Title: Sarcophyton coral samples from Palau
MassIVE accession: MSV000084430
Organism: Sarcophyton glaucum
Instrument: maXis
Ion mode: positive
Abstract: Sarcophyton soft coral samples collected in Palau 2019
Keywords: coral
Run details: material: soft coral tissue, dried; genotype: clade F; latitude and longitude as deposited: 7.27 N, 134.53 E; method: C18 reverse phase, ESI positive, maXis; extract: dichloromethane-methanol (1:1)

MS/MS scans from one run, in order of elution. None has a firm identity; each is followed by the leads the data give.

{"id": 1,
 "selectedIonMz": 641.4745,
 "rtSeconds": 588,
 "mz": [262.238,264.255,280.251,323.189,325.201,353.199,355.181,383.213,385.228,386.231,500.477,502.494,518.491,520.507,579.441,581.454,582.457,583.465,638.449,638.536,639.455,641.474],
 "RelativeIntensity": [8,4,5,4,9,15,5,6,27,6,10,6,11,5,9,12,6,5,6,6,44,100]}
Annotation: Losses from the precursor: C2H4O2 to 581.454. No confident formula. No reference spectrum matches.

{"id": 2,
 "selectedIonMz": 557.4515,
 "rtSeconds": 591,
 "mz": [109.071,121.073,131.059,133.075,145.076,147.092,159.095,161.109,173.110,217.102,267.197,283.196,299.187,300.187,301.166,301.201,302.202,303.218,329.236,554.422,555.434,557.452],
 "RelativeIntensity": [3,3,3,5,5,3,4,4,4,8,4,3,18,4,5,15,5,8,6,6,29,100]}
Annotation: Small ions: 145.076 C9H9N2+. No confident formula. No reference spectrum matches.

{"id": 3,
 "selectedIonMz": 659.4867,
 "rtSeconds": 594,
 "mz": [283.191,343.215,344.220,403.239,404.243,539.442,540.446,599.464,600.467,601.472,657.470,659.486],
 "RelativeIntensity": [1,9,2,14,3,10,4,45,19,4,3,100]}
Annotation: Ion formula probably C38H68NaO7+. (p = 0.55).
Assigned peaks: m/z 659.486 precursor; m/z 599.464 C36H64NaO5+; m/z 539.442 C34H60NaO3+

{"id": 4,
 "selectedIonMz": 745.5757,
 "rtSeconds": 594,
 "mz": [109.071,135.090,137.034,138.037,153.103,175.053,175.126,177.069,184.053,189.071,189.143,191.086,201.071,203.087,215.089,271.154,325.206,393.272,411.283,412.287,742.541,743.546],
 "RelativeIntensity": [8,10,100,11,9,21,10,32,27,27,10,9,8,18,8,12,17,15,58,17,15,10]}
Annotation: No confident formula. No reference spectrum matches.

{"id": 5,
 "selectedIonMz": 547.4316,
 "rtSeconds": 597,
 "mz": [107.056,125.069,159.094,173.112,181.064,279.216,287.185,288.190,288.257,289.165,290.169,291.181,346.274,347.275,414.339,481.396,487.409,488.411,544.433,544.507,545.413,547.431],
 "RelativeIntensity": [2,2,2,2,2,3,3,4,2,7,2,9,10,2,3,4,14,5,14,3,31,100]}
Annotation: Losses from the precursor: C2H4O2 to 487.409. No confident formula. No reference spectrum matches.

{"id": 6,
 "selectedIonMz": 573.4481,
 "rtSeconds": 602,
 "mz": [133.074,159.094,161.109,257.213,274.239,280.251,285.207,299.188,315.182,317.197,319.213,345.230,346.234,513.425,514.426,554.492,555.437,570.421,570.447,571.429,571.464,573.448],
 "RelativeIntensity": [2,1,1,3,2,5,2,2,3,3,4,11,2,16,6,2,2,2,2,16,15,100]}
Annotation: Losses from the precursor: H2O to 555.437, C2H4O2 to 513.425. No confident formula. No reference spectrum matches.

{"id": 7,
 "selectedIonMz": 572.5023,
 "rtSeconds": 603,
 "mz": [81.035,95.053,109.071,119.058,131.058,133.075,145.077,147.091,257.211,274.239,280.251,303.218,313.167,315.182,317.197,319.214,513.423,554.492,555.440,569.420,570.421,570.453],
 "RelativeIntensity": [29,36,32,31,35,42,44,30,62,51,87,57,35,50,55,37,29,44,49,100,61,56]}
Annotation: Small ions: 145.077 C9H9N2+. No confident formula. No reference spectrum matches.

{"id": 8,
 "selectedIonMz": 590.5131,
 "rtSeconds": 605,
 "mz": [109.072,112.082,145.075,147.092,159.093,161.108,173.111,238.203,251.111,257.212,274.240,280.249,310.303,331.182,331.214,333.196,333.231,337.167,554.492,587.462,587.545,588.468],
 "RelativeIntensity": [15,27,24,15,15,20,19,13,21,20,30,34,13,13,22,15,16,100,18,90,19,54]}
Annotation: Losses from the precursor: 2 H2O to 554.492. Small ions: 161.108 C10H13N2+. No confident formula. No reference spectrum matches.

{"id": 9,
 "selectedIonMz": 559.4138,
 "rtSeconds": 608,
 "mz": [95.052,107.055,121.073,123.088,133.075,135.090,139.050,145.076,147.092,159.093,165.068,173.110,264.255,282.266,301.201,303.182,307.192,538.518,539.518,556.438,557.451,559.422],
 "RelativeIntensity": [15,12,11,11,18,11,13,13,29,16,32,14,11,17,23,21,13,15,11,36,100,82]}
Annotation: Small ions: 145.076 C9H9N2+, 139.050 C6H7N2O2+. No confident formula. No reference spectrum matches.

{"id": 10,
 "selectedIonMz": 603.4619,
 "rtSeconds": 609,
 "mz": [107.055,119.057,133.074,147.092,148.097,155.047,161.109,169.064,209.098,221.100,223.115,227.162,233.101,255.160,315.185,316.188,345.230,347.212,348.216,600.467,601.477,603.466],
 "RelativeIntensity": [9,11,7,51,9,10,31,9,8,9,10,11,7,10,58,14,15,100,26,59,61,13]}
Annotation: No confident formula. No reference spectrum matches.

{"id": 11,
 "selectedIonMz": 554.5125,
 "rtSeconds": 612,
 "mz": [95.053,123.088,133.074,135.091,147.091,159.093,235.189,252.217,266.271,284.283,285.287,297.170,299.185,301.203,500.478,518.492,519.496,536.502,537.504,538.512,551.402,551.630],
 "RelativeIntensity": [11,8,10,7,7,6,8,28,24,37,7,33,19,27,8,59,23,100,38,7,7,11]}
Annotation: Losses from the precursor: H2O to 536.502, 2 H2O to 518.492. No confident formula. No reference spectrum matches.

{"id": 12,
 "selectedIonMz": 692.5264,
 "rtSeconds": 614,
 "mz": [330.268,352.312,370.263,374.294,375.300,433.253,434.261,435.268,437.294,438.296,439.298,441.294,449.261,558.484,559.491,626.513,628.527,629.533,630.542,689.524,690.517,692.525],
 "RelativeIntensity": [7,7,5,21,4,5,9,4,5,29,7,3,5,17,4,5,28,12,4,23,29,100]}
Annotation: No confident formula. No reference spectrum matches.

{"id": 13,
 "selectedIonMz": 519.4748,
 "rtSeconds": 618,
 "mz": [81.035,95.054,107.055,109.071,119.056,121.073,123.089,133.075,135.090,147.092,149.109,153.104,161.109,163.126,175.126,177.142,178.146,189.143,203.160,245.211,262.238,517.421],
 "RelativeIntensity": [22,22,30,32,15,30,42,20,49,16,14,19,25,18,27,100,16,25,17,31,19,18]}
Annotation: No confident formula. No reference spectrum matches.

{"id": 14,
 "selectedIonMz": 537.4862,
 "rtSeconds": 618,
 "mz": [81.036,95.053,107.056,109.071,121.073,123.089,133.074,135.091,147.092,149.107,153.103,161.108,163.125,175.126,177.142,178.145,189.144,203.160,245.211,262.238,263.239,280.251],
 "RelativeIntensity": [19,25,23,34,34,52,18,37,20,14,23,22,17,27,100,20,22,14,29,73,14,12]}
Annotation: Small ions: 149.107 C9H13N2+. No confident formula. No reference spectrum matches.

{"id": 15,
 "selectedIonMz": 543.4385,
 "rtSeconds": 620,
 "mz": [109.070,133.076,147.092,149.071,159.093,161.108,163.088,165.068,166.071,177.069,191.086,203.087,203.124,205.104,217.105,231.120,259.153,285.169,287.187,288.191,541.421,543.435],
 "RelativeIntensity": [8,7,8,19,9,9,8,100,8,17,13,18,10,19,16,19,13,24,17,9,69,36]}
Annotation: Small ions: 161.108 C10H13N2+, 133.076 C8H9N2+. No confident formula. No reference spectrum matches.

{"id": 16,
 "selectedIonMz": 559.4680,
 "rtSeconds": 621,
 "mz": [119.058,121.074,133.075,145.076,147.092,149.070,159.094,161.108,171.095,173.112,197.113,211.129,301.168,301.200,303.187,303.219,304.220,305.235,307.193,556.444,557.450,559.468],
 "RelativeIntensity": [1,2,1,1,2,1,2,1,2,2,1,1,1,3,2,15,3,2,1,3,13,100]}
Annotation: Small ions: 161.108 C10H13N2+, 145.076 C9H9N2+. No confident formula. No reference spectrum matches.

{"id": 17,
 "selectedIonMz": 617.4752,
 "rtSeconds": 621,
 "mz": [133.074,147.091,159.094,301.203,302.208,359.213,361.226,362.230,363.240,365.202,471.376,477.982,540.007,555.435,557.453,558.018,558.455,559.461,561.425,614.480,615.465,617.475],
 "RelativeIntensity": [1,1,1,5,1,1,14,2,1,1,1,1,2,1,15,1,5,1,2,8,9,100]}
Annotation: Losses from the precursor: C2H4O2 to 557.453. No confident formula. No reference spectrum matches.

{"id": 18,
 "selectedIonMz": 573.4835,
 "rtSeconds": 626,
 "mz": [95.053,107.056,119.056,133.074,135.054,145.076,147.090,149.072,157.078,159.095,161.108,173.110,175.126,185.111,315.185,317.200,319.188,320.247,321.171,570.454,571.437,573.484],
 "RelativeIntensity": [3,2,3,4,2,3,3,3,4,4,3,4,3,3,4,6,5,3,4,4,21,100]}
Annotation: Small ions: 161.108 C10H13N2+, 145.076 C9H9N2+. No confident formula. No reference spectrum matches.

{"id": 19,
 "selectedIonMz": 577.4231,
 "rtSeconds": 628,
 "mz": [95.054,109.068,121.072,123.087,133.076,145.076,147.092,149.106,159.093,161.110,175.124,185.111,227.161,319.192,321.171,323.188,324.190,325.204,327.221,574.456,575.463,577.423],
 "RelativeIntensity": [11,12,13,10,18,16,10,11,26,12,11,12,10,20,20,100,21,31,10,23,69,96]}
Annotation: Small ions: 145.076 C9H9N2+, 133.076 C8H9N2+. No confident formula. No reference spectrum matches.

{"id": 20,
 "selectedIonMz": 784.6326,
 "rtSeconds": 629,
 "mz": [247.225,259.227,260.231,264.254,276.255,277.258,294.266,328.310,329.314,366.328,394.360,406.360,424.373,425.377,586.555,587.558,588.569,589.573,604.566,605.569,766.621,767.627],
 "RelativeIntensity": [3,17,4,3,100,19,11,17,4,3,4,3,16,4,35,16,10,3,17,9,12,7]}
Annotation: Losses from the precursor: H2O to 766.621, C6H12O6 to 604.566. No confident formula. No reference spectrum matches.

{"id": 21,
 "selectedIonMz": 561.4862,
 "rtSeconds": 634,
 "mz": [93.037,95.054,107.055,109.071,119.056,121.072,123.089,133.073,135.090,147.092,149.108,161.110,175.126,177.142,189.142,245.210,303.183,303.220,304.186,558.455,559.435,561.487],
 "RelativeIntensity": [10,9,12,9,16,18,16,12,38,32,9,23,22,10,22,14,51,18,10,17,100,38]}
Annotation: No confident formula. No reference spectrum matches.

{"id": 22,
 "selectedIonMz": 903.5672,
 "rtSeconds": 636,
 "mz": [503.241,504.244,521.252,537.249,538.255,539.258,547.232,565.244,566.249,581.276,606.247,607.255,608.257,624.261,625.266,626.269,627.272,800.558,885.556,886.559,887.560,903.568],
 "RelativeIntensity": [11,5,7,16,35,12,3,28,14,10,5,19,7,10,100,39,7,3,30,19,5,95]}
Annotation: Tentatively C=Cc1c(C)c2cc3nc(c4c5nc(cc6[nH]c(cc1[nH]2)c(C)c6CC)C(C)=C5C(=O)OC4(O)C(=O)OC)C(CCC(=O)OCC=C(C)CCCC(C)CCCC(C)CCCC(C)C)C3C or a related isomer (C55H74N4O7, [M+H]+). A better scan would help confirm this. (p = 0.57).
Assigned peaks: m/z 903.568 precursor; m/z 886.559 C55H74N4O6+•; m/z 625.266 C35H37N4O7+; m/z 607.255 C35H35N4O6+; m/z 581.276 C34H37N4O5+; m/z 565.244 C33H33N4O5+; m/z 538.255 C29H36N3O7+; m/z 537.249 C32H33N4O4+
Structure candidates for C55H74N4O7 [M+H]+, most likely first: C=Cc1c(C)c2cc3nc(c4c5nc(cc6[nH]c(cc1[nH]2)c(C)c6CC)C(C)=C5C(=O)OC4(O)C(=O)OC)C(CCC(=O)OCC=C(C)CCCC(C)CCCC(C)CCCC(C)C)C3C, p=0.57; none of these, p=0.43
